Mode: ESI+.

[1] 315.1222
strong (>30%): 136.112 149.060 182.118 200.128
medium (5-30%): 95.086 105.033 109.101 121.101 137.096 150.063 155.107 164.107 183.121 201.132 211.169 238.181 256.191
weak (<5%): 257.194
[M+H]+ of C18H18O5, probably Diethylene glycol dibenzoate, O=C(OCCOCCOC(=O)c1ccccc1)c1ccccc1. Some main peaks are unassigned, so the spectrum may be mixed. It comes off at 300 s.

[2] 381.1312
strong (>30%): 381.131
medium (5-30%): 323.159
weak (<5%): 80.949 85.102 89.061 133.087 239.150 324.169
Ion formula probably C20H22NaO6+. A better scan would help confirm this. It comes off at 300 s.

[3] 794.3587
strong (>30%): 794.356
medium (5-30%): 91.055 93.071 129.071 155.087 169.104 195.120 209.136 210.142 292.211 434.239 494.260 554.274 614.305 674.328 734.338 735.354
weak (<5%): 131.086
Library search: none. No confident formula. Precursor loses C2H4O2 to 734.338. By mass alone: 93.071 C7H9+, 91.055 C7H7+. It comes off at 301 s.

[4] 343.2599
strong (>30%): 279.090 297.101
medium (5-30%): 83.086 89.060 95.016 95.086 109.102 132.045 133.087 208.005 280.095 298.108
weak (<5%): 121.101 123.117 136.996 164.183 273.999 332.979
Ion formula probably C18H35N2O4+. This ion alone may not settle the call. Some main peaks are unassigned, so the spectrum may be mixed. It comes off at 302 s.

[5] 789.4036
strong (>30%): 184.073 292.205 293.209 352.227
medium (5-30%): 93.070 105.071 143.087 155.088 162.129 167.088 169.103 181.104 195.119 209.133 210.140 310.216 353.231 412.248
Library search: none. No confident formula. By mass alone: 93.070 C7H9+. It comes off at 302 s.

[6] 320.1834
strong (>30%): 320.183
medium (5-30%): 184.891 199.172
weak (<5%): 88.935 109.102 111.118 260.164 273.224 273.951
Ion formula probably C16H27NNaO4+. A better scan would help confirm this. It comes off at 302 s.

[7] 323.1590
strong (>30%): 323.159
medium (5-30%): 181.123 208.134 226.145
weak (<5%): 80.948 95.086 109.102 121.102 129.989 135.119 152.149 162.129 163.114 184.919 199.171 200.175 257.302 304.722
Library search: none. No confident formula. By mass alone: 95.086 C7H11+. It comes off at 303 s.

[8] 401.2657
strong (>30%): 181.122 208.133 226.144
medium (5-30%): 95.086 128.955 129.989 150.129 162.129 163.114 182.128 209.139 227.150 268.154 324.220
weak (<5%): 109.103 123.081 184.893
Ion formula probably C20H37N2O6+. Confidence 0.57. It comes off at 304 s.
Peaks: 268.154 C14H22NO4+; 226.144 C12H20NO3+; 208.133 C12H18NO2+; 181.122 C11H17O2+; 129.989 C4H2O5+•; 123.081 C8H11O+; 95.086 C7H11+

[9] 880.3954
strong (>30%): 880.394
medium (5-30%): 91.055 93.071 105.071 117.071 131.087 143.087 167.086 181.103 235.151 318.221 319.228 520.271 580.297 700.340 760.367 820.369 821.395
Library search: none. No confident formula. By mass alone: 167.086 C13H11+. It comes off at 304 s.

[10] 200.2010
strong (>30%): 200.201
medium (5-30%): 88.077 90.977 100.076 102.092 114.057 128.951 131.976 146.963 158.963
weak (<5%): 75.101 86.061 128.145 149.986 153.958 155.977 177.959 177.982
Ion C12H26NO+, likely [M+H]+ of C12H25NO; structure open. It comes off at 305 s.

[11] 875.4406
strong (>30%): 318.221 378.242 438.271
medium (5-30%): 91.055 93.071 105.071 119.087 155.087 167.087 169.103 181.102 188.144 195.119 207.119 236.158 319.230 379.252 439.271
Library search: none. No confident formula. By mass alone: 105.071 C8H9+, 93.071 C7H9+, 91.055 C7H7+. It comes off at 305 s.

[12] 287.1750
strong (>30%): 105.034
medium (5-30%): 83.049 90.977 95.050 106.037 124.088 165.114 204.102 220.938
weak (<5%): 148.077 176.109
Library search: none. Formula candidates: C17H23N2O2+, score 0.41. By mass alone: 165.114 C8H13N4+, 95.050 C6H7O+, 83.049 C5H7O+. It comes off at 307 s.

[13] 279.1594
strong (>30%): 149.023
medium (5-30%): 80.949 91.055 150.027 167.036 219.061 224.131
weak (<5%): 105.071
Tentatively Dibutyl phthalate, CCCCOC(=O)c1ccccc1C(=O)OCCCC or a related isomer (C16H22O4, [M+H]+). Confidence 0.60. It comes off at 308 s.
Peaks: 149.023 C8H5O3+; 105.071 C8H9+; 91.055 C7H7+
Structure candidates for C16H22O4 [M+H]+, most likely first: Dibutyl phthalate, CCCCOC(=O)c1ccccc1C(=O)OCCCC (0.60); Diisobutyl phthalate, CC(C)COC(=O)c1ccccc1C(=O)OCC(C)C (0.11); other (0.29)

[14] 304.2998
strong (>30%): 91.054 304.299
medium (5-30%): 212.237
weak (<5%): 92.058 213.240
Tentatively Benzododecinium, CCCCCCCCCCCC[N+](C)(C)Cc1ccccc1 or a related isomer (C21H38N, [M]+). Likely class: Benzene and substituted derivatives. Confidence 0.67. It comes off at 309 s.
Peaks: 304.299 C21H38N+ precursor; 212.237 C14H30N+ loss of C7H8; 91.054 C7H7+
Structure candidates for C21H38N [M]+, most likely first: Benzododecinium, CCCCCCCCCCCC[N+](C)(C)Cc1ccccc1 (0.67); other (0.33)

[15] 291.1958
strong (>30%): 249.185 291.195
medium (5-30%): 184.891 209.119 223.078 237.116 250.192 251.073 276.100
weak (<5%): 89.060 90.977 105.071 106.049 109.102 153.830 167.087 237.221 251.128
Composition C18H27O3+; not identified further. A better scan would help confirm this. Confidence 0.96. It comes off at 310 s.
Peaks: 291.195 C18H27O3+ precursor; 250.192 C16H26O2+•; 249.185 C16H25O2+ loss of C2H2O; 109.102 C8H13+

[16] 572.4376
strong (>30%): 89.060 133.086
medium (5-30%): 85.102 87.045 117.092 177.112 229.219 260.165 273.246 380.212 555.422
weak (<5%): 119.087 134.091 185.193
Tentatively CCCCCCCCCCOCCOCCOCCOCCOCCOCCOCCOCCOCCO or a related isomer (C28H58O10, [M+NH4]+). Likely class: Organooxygen compounds. A better scan would help confirm this. Confidence 0.51. It comes off at 310 s.
Peaks: 260.165 C16H22NO2+; 177.112 C8H17O4+; 133.086 C6H13O3+; 89.060 C4H9O2+; 87.045 C4H7O2+; 85.102 C6H13+
Structure candidates for C28H58O10 [M+NH4]+, most likely first: CCCCCCCCCCOCCOCCOCCOCCOCCOCCOCCOCCOCCO (0.51); CC(C)CCCCCCCOCCOCCOCCOCCOCCOCCOCCOCCOCCO (0.03); other (0.46)

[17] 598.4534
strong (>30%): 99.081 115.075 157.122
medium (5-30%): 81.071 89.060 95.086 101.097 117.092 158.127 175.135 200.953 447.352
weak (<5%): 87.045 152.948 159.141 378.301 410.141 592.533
Ion C30H64NO10+, likely [M+NH4]+ of C30H60O10; structure open. Likely class: Organooxygen compounds. Confidence 0.88. It comes off at 310 s.
Peaks: 157.122 C9H17O2+; 115.075 C6H11O2+; 101.097 C6H13O+; 99.081 C6H11O+; 95.086 C7H11+; 89.060 C4H9O2+; 87.045 C4H7O2+; 81.071 C6H9+
Structure candidates for C30H60O10 [M+NH4]+, most likely first: C=CCOCC(C)OCC(C)OCC(C)OCC(C)OCC(C)OCC(C)OCC(C)OCC(C)OCC(C)O (in silico) (0.16); C=CCOC(C)COC(C)COC(C)COC(C)COC(C)COC(C)COC(C)COC(C)COC(C)CO (in silico) (0.04); 1,5,9,13,17,21,25,29,33,37-decaoxacyclotetracontane, C1COCCCOCCCOCCCOCCCOCCCOCCCOCCCOCCCOCCCOC1 (0.03); other (0.77)

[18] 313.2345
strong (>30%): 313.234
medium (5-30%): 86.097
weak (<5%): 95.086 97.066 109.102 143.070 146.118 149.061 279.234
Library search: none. No confident formula. By mass alone: 86.097 C5H12N+. It comes off at 312 s.

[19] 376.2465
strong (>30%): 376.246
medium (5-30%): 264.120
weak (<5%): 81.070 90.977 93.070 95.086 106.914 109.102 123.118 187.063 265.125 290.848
Ion formula probably C20H35NNaO4+. This ion alone may not settle the call. Confidence 0.70. It comes off at 312 s.
Peaks: 376.246 C20H35NNaO4+ precursor; 264.120 C12H19NNaO4+; 95.086 C7H11+; 93.070 C7H9+; 81.070 C6H9+

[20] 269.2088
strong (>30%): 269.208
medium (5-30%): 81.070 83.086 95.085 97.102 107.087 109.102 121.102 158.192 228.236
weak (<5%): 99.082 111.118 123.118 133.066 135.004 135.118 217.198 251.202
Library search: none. No confident formula. It comes off at 313 s.

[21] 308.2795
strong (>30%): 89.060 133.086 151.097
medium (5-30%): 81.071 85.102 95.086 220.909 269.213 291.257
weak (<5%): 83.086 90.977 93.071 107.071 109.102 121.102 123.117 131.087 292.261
Tentatively 2-[2-(2-decoxyethoxy)ethoxy]ethanol, CCCCCCCCCCOCCOCCOCCO or a related isomer (C16H34O4, [M+NH4]+). Likely class: Organooxygen compounds. Confidence 0.54. It comes off at 313 s.
Peaks: 151.097 C6H15O4+; 121.102 C9H13+; 109.102 C8H13+; 95.086 C7H11+; 85.102 C6H13+; 81.071 C6H9+
Structure candidates for C16H34O4 [M+NH4]+, most likely first: 2-[2-(2-decoxyethoxy)ethoxy]ethanol, CCCCCCCCCCOCCOCCOCCO (0.54); 2-[2-[2-(8-methylnonoxy)ethoxy]ethoxy]ethanol, CC(C)CCCCCCCOCCOCCOCCO (0.11); other (0.35)

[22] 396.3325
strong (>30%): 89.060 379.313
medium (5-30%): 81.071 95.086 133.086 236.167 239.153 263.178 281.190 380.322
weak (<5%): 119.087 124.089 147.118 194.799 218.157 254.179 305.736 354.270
Composition C20H46NO6+; not identified further. A better scan would help confirm this. Some main peaks are unassigned, so the spectrum may be mixed. It comes off at 313 s.

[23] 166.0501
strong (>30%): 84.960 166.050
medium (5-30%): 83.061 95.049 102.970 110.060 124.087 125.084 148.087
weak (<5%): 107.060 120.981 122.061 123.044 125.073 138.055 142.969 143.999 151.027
Composition C8H8NO3+; not identified further. A better scan would help confirm this. It comes off at 315 s.

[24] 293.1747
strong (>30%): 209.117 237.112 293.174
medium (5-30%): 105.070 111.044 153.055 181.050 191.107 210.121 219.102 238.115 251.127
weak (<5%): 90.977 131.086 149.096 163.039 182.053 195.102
Ion C17H25O4+, likely [M+H]+ of C17H24O4; structure open. Confidence 0.81. It comes off at 316 s.
Peaks: 293.174 C17H25O4+ precursor; 251.127 C14H19O4+ loss of C3H6; 237.112 C13H17O4+ loss of C4H8; 219.102 C13H15O3+ loss of C4H10O; 209.117 C12H17O3+ loss of C5H8O; 195.102 C11H15O3+ loss of C6H10O; 191.107 C12H15O2+; 181.050 C9H9O4+; 163.039 C9H7O3+; 153.055 C8H9O3+; 131.086 C10H11+; 111.044 C6H7O2+; 105.070 C8H9+

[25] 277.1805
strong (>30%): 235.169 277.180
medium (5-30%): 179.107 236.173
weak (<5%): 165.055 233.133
Ion C17H25O3+, likely [M+H]+ of C17H24O3; structure open. Confidence 0.84. It comes off at 316 s.
Peaks: 277.180 C17H25O3+ precursor; 235.169 C15H23O2+ loss of C2H2O; 179.107 C11H15O2+ loss of C6H10O
Structure candidates for C17H24O3 [M+H]+, most likely first: (2,6-ditert-butyl-4-formylphenyl) acetate, CC(=O)Oc1c(C(C)(C)C)cc(C=O)cc1C(C)(C)C (0.17); (2,4-ditert-butyl-6-formylphenyl) acetate, CC(=O)Oc1c(C=O)cc(C(C)(C)C)cc1C(C)(C)C (0.03); other (0.80)

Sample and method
Organism or sample type: Zea mays
Instrument: Q-Exactive
Preparation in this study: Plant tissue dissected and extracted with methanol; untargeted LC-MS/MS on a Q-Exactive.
Treatment: untreated control
Extract: methanol
Material: corn plant tissue
Project: Corn-Bacillus Interaction V
Keywords: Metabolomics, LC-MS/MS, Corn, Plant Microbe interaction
